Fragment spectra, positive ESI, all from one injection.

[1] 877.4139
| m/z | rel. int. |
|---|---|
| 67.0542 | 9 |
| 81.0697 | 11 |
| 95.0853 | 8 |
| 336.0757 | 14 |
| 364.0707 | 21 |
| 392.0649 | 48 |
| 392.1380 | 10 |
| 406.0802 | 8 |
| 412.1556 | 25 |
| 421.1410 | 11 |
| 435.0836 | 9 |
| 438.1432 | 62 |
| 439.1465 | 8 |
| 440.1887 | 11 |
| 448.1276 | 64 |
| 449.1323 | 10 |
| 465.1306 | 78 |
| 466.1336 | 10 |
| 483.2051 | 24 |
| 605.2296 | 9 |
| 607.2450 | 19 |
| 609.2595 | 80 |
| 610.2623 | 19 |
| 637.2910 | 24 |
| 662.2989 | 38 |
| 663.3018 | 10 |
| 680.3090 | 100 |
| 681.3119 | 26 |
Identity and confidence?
Small ions: 95.0853 C7H11+, 81.0697 C6H9+, 67.0542 C5H7+. Eluted at 505 s.

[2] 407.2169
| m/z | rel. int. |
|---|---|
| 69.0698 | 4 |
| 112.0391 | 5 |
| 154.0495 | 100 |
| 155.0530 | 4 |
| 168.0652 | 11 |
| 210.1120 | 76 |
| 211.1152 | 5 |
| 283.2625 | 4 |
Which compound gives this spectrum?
Ranked ion formulas (unconfirmed): C21H31N2O6+, score 0.59. If C21H31N2O6+: assigned ions: 210.1120 C11H16NO3+, 168.0652 C8H10NO3+, 154.0495 C7H8NO3+, 112.0391 C5H6NO2+. Eluted at 505 s.

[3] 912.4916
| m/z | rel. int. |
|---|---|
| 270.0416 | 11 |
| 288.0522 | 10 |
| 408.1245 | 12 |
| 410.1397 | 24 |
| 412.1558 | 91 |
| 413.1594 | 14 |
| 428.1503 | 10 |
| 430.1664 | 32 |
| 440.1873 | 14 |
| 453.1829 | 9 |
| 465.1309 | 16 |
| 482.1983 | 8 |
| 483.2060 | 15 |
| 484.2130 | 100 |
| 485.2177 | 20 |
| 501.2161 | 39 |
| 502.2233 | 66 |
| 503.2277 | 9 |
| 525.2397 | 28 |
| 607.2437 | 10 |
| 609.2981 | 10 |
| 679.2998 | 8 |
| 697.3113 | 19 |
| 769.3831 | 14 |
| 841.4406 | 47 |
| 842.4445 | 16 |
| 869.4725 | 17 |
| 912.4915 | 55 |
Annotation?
No annotation. Eluted at 506 s.

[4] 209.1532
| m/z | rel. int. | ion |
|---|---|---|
| 59.0367 | 17 |  |
| 67.0542 | 32 | C5H7+ |
| 69.0698 | 8 | C5H9+ |
| 79.0540 | 12 | C6H7+ |
| 81.0697 | 77 | C6H9+ |
| 83.0853 | 11 | C6H11+ |
| 91.0540 | 9 | C7H7+ |
| 93.0697 | 27 | C7H9+ |
| 95.0853 | 72 | C7H11+ |
| 97.0646 | 14 | C6H9O+ |
| 107.0853 | 36 | C8H11+ |
| 109.1010 | 15 | C8H13+ |
| 111.0802 | 10 | C7H11O+ (C6H10O lost) |
| 112.0390 | 16 |  |
| 114.0911 | 17 |  |
| 121.1010 | 12 | C9H13+ (C4H8O2 lost) |
| 131.0853 | 24 | C10H11+ (C3H10O2 lost) |
| 145.1010 | 7 | C11H13+ (C2H8O2 lost) |
| 147.1165 | 14 | C11H15+ (C2H6O2 lost) |
| 149.0958 | 11 | C10H13O+ (C3H8O lost) |
| 149.1322 | 21 | C11H17+ (C2H4O2 lost) |
| 154.0495 | 100 |  |
| 163.1477 | 15 | C12H19+ (CH2O2 lost) |
| 168.0650 | 14 |  |
| 173.1321 | 62 | C13H17+ (2 H2O lost) |
| 174.1356 | 9 |  |
| 191.1427 | 29 | C13H19O+ (H2O lost) |
| 209.1532 | 54 | C13H21O2+ precursor |
Best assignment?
The ion is C13H21O2+. Estimated probability 0.99. Eluted at 507 s.

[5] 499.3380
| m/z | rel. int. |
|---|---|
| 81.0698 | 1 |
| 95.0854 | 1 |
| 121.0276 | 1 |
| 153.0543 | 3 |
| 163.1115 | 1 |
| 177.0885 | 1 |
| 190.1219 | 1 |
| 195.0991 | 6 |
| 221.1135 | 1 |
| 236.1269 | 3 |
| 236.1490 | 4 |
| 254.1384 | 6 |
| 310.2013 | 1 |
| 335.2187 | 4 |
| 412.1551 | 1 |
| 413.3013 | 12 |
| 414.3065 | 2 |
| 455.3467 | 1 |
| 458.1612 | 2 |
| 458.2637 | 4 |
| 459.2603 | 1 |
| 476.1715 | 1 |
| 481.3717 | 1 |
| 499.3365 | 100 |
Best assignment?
Tentative composition C29H48NaO5+. A better scan would help confirm this. Eluted at 507 s.

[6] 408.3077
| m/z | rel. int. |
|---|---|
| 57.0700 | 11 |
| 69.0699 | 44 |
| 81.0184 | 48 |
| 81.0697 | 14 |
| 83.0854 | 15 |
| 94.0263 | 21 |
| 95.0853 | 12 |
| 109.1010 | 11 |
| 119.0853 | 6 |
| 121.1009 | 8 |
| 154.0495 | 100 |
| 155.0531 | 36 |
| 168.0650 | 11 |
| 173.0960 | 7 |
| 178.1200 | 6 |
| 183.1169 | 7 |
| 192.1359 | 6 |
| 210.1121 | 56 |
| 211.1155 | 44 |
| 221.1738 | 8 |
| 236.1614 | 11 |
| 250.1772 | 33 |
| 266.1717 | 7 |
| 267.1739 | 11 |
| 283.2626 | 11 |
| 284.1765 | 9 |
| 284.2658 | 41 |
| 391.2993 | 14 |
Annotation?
Small ions: 168.0650 C8H10NO3+, 154.0495 C7H8NO3+, 121.1009 C9H13+, 119.0853 C9H11+, 109.1010 C8H13+, 95.0853 C7H11+, 83.0854 C6H11+, 81.0697 C6H9+, 69.0699 C5H9+, 57.0700 C4H9+. Eluted at 508 s.

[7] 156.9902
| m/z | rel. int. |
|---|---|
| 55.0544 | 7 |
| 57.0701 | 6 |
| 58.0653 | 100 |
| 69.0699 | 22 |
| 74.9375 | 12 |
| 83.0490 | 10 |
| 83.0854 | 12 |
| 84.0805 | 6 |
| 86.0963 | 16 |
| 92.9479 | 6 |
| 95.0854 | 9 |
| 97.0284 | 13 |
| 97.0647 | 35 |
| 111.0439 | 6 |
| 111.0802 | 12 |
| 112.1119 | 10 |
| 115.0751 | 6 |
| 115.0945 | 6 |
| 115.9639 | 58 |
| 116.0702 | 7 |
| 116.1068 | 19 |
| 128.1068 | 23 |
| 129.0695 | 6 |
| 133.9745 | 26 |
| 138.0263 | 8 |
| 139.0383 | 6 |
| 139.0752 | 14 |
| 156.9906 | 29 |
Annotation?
Unassigned. Eluted at 508 s.

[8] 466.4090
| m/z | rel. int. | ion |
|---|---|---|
| 57.0701 | 25 | C4H9+ |
| 69.0698 | 5 | C5H9+ |
| 71.0855 | 28 | C5H11+ |
| 73.0648 | 5 | C4H9O+ |
| 83.0853 | 5 | C6H11+ |
| 85.1011 | 20 | C6H13+ |
| 89.0595 | 100 |  |
| 95.0854 | 3 |  |
| 97.1010 | 6 | C7H13+ |
| 117.0907 | 3 |  |
| 130.0859 | 8 |  |
| 133.0857 | 50 |  |
| 133.1006 | 14 | C10H13+ |
| 151.0963 | 4 |  |
| 177.1119 | 11 |  |
| 195.1222 | 3 |  |
| 239.1485 | 24 | C10H23O6+ |
| 449.3826 | 25 | C25H53O6+ (NH3 lost) |
| 450.3864 | 4 |  |
Which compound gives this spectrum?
Tentatively CCCCCCCCCCCCCCCOCCOCCOCCOCCOCCO or a related isomer (C25H52O6, [M+NH4]+). Likely class: Organooxygen compounds. Estimated probability 0.54. Eluted at 509 s.
Candidates for C25H52O6 [M+NH4]+, with the chance of each: CCCCCCCCCCCCCCCOCCOCCOCCOCCOCCO, p=0.54; none of these, p=0.46

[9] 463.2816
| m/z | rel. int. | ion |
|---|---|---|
| 81.0698 | 1 | C6H9+ |
| 95.0853 | 1 | C7H11+ |
| 109.1009 | 1 | C8H13+ |
| 131.0460 | 1 | C7H8NaO+ |
| 182.1532 | 2 |  |
| 214.1068 | 1 |  |
| 303.2322 | 1 |  |
| 355.2236 | 17 | C21H32NaO3+ |
| 356.2252 | 2 |  |
| 396.2490 | 1 |  |
| 407.0702 | 1 |  |
| 463.2802 | 100 | C28H40NaO4+ precursor |
What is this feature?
Likely formula C28H40O4 ([M+Na]+, ion C28H40NaO4+). A better scan would help confirm this. Estimated probability 0.82. Eluted at 510 s.
Candidates for C28H40O4 [M+Na]+, with the chance of each: Jiangxienone, CC(C)C(C)C=CC(C)C1CCC2C(=CC(=O)OC3(C)CCC=CC3=O)C(=O)CCC21C, p=0.25; CCCCCC=CCC1OC1C=CC(CC=CCCCC(=O)OC)OCc1ccccc1, p=0.05; C=CC1(C)CC(O)C2(C)C(C)CCC3(CCC(=O)C32)C(C)C1OCOCc1ccccc1, p=0.03; none of these, p=0.67

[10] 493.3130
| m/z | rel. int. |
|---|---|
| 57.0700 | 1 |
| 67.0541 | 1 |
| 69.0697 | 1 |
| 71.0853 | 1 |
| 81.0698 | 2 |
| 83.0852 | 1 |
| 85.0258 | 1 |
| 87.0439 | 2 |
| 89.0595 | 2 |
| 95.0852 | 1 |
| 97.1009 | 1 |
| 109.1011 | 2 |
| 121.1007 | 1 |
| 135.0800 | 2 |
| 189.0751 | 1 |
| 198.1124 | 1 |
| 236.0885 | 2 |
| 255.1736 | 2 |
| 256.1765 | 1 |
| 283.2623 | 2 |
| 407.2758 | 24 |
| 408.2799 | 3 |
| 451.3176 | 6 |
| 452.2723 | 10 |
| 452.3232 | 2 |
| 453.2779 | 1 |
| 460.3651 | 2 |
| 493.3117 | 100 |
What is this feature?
Small ions: 135.0800 C9H11O+, 109.1011 C8H13+, 89.0595 C4H9O2+, 87.0439 C4H7O2+, 81.0698 C6H9+. Ranked ion formulas (unconfirmed): C26H46NaO7+, score 0.13. Eluted at 511 s.

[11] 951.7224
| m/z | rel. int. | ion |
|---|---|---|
| 67.0542 | 5 | C5H7+ |
| 69.0699 | 2 | C5H9+ |
| 71.0854 | 1 | C5H11+ |
| 79.0540 | 2 | C6H7+ |
| 81.0697 | 7 | C6H9+ |
| 83.0853 | 2 | C6H11+ |
| 93.0697 | 3 | C7H9+ |
| 95.0854 | 5 | C7H11+ |
| 97.1010 | 2 | C7H13+ |
| 105.0697 | 1 | C8H9+ |
| 107.0853 | 2 | C8H11+ |
| 109.1010 | 4 | C8H13+ |
| 119.0850 | 1 |  |
| 121.1009 | 2 | C9H13+ |
| 123.1166 | 2 | C9H15+ |
| 133.1010 | 2 | C10H13+ |
| 135.1167 | 2 | C10H15+ |
| 147.1158 | 1 | C11H15+ |
| 306.2785 | 2 |  |
| 335.2180 | 2 | C18H32NaO4+ |
| 351.2135 | 1 |  |
| 353.2289 | 25 | C18H34NaO5+ |
| 354.2326 | 2 |  |
| 599.5023 | 2 | C39H67O4+ |
| 669.4646 | 1 |  |
| 671.4836 | 31 | C39H68NaO7+ |
| 672.4865 | 5 |  |
| 951.7219 | 100 | C57H100NaO9+ precursor |
Identity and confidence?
Tentative composition C57H100NaO9+. Eluted at 512 s.

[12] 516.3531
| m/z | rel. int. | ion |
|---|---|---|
| 57.0700 | 4 | C4H9+ |
| 87.0439 | 5 | C4H7O2+ |
| 115.0385 | 8 | C5H7O3+ |
| 125.0230 | 25 | C6H5O3+ |
| 149.0594 | 75 | C9H9O2+ |
| 163.0723 | 5 |  |
| 177.0543 | 21 | C10H9O3+ |
| 181.0854 | 6 | C10H13O3+ |
| 193.0491 | 16 | C10H9O4+ |
| 195.0649 | 18 | C10H11O4+ |
| 205.1578 | 5 | C14H21O+ |
| 211.0598 | 7 | C10H11O5+ |
| 221.0441 | 32 | C11H9O5+ |
| 229.0685 | 5 |  |
| 239.0546 | 100 | C11H11O6+ |
| 240.0581 | 6 |  |
| 251.1270 | 11 | C14H19O4+ |
| 266.1752 | 7 | C15H24NO3+ |
| 277.1064 | 6 | C15H17O5+ |
| 295.1170 | 34 |  |
| 319.2259 | 37 |  |
| 320.2292 | 6 |  |
| 351.1793 | 56 |  |
| 352.1779 | 6 |  |
| 369.1902 | 7 |  |
| 425.2525 | 15 |  |
| 474.2597 | 6 |  |
| 475.2608 | 33 |  |
What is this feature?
Likely formula C27H46O8 ([M+NH4]+, ion C27H50NO8+). Estimated probability 0.79. Eluted at 512 s.

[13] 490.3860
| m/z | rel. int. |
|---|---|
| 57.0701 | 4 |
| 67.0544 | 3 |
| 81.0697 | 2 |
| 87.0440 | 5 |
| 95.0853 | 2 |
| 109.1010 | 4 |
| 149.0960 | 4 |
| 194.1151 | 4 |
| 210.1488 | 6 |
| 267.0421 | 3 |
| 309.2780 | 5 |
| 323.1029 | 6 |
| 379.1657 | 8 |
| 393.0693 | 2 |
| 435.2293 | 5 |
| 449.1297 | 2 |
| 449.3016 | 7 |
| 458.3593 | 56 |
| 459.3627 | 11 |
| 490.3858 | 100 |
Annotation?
Neutral losses: CH4O to 458.3593. Small ions: 149.0960 C10H13O+, 109.1010 C8H13+, 87.0440 C4H7O2+, 57.0701 C4H9+. Eluted at 512 s.

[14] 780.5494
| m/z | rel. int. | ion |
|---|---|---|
| 86.0962 | 16 | C5H12N+ |
| 124.9995 | 4 |  |
| 146.9814 | 17 |  |
| 184.0729 | 100 | C5H15NO4P+ |
| 597.4838 | 5 | C32H70O7P+ |
| 721.4752 | 4 |  |
| 780.5490 | 5 | C44H79NO8P+ precursor |
Annotation?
Probably PC 36:5, C44H78NO8P, as [M+H]+. Estimated probability 0.82. Eluted at 513 s.

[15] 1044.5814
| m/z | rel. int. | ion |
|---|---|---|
| 107.0489 | 11 | C7H7O+ |
| 133.0645 | 8 | C9H9O+ |
| 135.0801 | 100 | C9H11O+ |
| 136.0835 | 3 |  |
| 147.0800 | 4 |  |
| 161.0956 | 4 |  |
| 173.0956 | 30 | C12H13O+ |
| 191.1062 | 36 | C12H15O2+ |
| 267.1373 | 3 |  |
| 285.1476 | 4 |  |
| 309.2051 | 10 | C18H29O4+ |
| 325.1788 | 21 | C21H25O3+ |
| 327.1945 | 3 |  |
| 457.2359 | 6 | C30H33O4+ |
| 475.2463 | 3 |  |
| 609.3189 | 4 |  |
| 741.3760 | 4 |  |
Which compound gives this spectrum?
Likely formula C63H78O12 ([M+NH4]+, ion C63H82NO12+). Estimated probability 0.77. Eluted at 514 s.

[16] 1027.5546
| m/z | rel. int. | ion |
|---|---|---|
| 105.0697 | 5 | C8H9+ |
| 107.0489 | 11 | C7H7O+ |
| 133.0645 | 20 | C9H9O+ |
| 135.0801 | 100 | C9H11O+ |
| 136.0835 | 4 |  |
| 147.0802 | 5 | C10H11O+ |
| 161.0957 | 3 |  |
| 173.0957 | 37 | C12H13O+ |
| 175.1115 | 3 |  |
| 191.1062 | 23 | C12H15O2+ |
| 285.1478 | 11 | C18H21O3+ |
| 309.2053 | 9 | C18H29O4+ |
| 325.1789 | 24 | C21H25O3+ |
| 327.1943 | 4 |  |
| 457.2362 | 6 | C30H33O4+ |
| 609.3200 | 4 | C39H45O6+ |
| 741.3758 | 4 |  |
Best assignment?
Tentative composition C63H79O12+. Estimated probability 0.52. Eluted at 514 s.

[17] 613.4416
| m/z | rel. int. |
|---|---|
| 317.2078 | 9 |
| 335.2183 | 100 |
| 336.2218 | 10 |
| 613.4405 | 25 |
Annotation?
Tentative composition C33H61N2O8+. A better scan would help confirm this. Eluted at 515 s.

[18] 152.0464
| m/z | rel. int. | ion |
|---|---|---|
| 78.9986 | 4 |  |
| 88.0040 | 38 |  |
| 89.0017 | 11 |  |
| 97.0093 | 15 |  |
| 98.0070 | 4 |  |
| 100.0140 | 6 |  |
| 110.0598 | 7 |  |
| 111.0199 | 100 | C4H8KO+ (C2H3N lost) |
| 112.0175 | 28 |  |
| 115.9637 | 9 |  |
| 133.9743 | 5 |  |
| 138.9797 | 5 |  |
Identity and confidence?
Tentative composition C6H11KNO+. This ion alone may not settle the call. Estimated probability 0.60. Eluted at 518 s.

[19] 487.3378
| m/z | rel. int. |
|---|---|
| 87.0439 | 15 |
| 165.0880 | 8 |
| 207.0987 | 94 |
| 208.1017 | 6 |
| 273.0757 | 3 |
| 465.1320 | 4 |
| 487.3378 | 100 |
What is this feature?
Small ions: 87.0439 C4H7O2+. Ranked ion formulas (unconfirmed): C28H48NaO5+, score 0.10. Eluted at 520 s.

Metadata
Organism or sample type: Alternaria
Acquired on: Q Exactive
Run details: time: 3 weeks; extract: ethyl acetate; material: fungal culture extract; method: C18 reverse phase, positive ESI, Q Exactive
Project: Chemical and Genetic Fungal Diversity
Accession: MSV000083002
